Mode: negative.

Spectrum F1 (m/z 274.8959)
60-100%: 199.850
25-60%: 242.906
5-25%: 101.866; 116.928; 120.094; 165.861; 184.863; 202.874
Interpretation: Likely inorganic or metal-containing ion. Confidence 0.80. tR 484 s. CE 21.5.

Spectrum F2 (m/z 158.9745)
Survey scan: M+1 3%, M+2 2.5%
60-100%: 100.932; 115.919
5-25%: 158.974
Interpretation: Likely inorganic or metal-containing ion. Confidence 0.80. tR 485 s. CE 21.5.

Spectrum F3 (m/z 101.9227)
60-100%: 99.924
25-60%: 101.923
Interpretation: Likely inorganic or metal-containing ion. This scan alone may not settle the call. Confidence 0.78. The spectrum may be mixed. tR 485 s. CE 21.5.

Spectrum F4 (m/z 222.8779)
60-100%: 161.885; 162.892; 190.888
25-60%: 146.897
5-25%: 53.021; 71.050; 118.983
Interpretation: Likely inorganic or metal-containing ion. Confidence 0.80. tR 485 s. CE 21.5.

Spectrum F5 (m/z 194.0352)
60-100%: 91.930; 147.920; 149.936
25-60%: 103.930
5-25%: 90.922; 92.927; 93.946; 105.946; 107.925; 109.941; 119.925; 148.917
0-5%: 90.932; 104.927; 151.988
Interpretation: Likely inorganic or metal-containing ion. Confidence 0.80. The spectrum may be mixed. tR 486 s. CE 21.5.

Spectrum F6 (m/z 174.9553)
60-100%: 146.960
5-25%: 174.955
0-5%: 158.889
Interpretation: Likely inorganic or metal-containing ion. Confidence 0.80. tR 486 s. CE 21.5.

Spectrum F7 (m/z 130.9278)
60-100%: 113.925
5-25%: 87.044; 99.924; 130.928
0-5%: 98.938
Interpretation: Likely inorganic or metal-containing ion. Confidence 0.80. tR 486 s. CE 21.5.

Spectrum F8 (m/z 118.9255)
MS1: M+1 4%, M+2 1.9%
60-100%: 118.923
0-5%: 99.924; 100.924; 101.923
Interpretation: Likely inorganic or metal-containing ion. Confidence 0.80. tR 487 s. CE 21.5.

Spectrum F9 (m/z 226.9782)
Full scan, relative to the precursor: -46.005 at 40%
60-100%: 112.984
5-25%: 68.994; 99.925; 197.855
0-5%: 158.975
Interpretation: Likely inorganic or metal-containing ion. This scan alone may not settle the call. Confidence 0.78. tR 487 s. CE 21.5.

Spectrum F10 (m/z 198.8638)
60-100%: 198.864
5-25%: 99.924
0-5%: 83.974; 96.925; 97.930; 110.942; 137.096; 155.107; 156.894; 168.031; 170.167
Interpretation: Likely inorganic or metal-containing ion. Confidence 0.80. tR 487 s. CE 21.5.

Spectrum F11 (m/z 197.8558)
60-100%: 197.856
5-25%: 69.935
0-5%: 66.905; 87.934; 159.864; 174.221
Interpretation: Likely inorganic or metal-containing ion. Confidence 0.65. tR 487 s. CE 21.5.

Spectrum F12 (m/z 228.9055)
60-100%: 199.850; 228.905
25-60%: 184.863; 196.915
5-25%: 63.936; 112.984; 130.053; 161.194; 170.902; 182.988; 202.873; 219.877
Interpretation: Likely inorganic or metal-containing ion. Confidence 0.80. The spectrum may be mixed. tR 487 s. CE 21.5.

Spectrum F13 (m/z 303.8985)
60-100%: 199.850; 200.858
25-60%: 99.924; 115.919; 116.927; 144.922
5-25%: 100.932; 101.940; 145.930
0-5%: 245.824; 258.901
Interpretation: Likely inorganic or metal-containing ion. Confidence 0.80. tR 488 s. CE 21.5.

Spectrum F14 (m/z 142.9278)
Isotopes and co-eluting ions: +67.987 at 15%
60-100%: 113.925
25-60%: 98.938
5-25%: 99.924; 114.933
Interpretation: Likely inorganic or metal-containing ion. Confidence 0.80. tR 488 s. CE 21.5.

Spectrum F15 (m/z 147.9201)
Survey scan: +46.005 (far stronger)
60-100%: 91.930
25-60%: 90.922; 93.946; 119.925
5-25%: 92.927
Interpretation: Likely inorganic or metal-containing ion. Confidence 0.80. tR 488 s. CE 21.5.

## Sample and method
Sample origin: Solanum lycopersicum
Mass spectrometer: Thermo Q Exactive Plus Orbitrap
Preparation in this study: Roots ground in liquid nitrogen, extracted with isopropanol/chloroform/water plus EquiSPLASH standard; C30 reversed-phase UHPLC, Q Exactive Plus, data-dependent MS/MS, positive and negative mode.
Sample metadata: method: C30 reversed phase, negative mode; strain: Moneymaker; treatment: control (no waterlogging); extract: isopropanol/chloroform/methanol lipid extraction; material: roots
Dataset: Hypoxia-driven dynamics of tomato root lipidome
